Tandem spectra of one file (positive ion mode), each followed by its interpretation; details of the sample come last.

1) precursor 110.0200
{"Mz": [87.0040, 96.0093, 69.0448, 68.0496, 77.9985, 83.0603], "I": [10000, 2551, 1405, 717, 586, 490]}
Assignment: Reads as magnesium adduct ion (MgC2H4N3O+). This scan alone may not settle the call. Confidence 0.90. Elutes at 14.8 min.

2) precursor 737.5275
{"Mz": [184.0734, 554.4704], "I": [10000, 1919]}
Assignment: Ranked ion formulas (unconfirmed): C39H74N2NaO9+, score 0.10. Elutes at 14.7 min.

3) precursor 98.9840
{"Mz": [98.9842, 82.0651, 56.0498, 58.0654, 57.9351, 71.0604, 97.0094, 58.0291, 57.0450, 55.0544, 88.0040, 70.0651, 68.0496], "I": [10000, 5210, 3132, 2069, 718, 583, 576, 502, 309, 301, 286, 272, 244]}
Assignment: Ion formula probably H4O4P+. May be an in-source fragment. Elutes at 14.5 min.

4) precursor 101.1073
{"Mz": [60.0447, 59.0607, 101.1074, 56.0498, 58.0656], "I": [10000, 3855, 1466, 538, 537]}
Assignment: Ion formula probably C5H13N2+. Some main peaks are unassigned, so the spectrum may be mixed. Elutes at 14.5 min.

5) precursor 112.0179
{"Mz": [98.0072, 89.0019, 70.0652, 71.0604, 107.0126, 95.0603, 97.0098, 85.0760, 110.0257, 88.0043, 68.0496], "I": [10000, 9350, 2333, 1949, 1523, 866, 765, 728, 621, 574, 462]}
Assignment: Unassigned. Elutes at 14.6 min.

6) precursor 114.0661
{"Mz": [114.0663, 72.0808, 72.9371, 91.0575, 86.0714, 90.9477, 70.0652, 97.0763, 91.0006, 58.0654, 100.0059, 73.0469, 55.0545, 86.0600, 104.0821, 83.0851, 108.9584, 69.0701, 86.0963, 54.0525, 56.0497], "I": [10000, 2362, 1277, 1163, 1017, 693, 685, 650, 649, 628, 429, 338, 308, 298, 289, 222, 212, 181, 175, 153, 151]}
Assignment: Ion formula C4H8N3O+; adduct and structure open. This scan alone may not settle the call. Elutes at 14.7 min.

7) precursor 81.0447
{"Mz": [54.0342, 81.0448, 79.0543], "I": [10000, 4758, 540], "label": ["C3H4N+ loss of HCN", "C4H5N2+ precursor", ""]}
Assignment: Likely formula C4H4N2 ([M+H]+, ion C4H5N2+). This scan alone may not settle the call. Confidence 0.90. Elutes at 14.6 min.
Ranked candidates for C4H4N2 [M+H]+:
- Pyrimidine, c1cncnc1 (30%)
- Pyrazine, c1cnccn1 (27%)
- Pyridazine, c1ccnnc1 (10%)
- something else (33%)

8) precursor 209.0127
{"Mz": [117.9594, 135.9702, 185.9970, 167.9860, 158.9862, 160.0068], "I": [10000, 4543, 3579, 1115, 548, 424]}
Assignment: Reads as inorganic or metal-containing ion. Confidence 0.80. Elutes at 14.8 min.

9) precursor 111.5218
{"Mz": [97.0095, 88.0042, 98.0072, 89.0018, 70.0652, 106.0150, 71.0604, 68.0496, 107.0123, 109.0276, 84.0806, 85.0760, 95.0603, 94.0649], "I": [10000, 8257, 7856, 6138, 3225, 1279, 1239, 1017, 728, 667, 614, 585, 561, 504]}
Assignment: Not annotated. Elutes at 14.6 min.

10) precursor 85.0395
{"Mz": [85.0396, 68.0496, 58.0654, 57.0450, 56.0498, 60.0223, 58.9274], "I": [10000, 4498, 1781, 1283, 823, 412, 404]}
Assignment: Likely formula C3H4N2O ([M+H]+, ion C3H5N2O+). Elutes at 14.8 min.

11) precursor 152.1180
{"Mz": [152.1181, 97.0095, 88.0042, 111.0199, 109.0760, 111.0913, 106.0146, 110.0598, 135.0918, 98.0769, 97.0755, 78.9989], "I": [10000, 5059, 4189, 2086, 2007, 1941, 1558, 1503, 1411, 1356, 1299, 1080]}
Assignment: Ion formula probably C8H14N3+. This scan alone may not settle the call. Elutes at 14.4 min.

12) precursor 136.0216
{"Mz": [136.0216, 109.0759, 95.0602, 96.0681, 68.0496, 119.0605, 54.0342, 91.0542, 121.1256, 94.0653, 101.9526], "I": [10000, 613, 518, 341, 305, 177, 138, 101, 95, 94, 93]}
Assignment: Ion formula probably C7H6NS+. Elutes at 14.4 min.

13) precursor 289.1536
{"Mz": [289.1533, 233.0909, 62.9632, 60.9527], "I": [10000, 1484, 457, 389], "label": ["C12H27NaO4P+ precursor", "C8H19NaO4P+ loss of C4H8", "", ""]}
Assignment: Ion formula probably C12H27NaO4P+. Confidence 0.89. Elutes at 14.5 min.

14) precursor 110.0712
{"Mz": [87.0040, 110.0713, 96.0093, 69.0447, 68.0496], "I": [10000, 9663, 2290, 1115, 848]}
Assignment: Likely formula C5H7N3 ([M+H]+, ion C5H8N3+). Some main peaks are unassigned, so the spectrum may be mixed. Elutes at 14.6 min.

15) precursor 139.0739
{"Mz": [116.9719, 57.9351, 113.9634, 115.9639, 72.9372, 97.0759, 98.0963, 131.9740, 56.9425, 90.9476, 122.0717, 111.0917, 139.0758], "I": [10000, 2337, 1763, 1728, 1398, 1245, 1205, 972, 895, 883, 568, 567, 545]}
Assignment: Reads as inorganic or metal-containing ion. Confidence 0.80. Elutes at 14.9 min.

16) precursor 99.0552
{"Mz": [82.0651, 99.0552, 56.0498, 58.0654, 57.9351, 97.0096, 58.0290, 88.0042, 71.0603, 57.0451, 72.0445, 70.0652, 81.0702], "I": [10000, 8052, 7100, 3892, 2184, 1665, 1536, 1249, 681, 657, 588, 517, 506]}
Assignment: Likely formula C4H6N2O ([M+H]+, ion C4H7N2O+). Elutes at 14.8 min.

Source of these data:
Organism or sample type: Homo sapiens
Extract: wet
Method: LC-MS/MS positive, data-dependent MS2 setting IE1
Material: stool
Treatment: vegan diet
Project: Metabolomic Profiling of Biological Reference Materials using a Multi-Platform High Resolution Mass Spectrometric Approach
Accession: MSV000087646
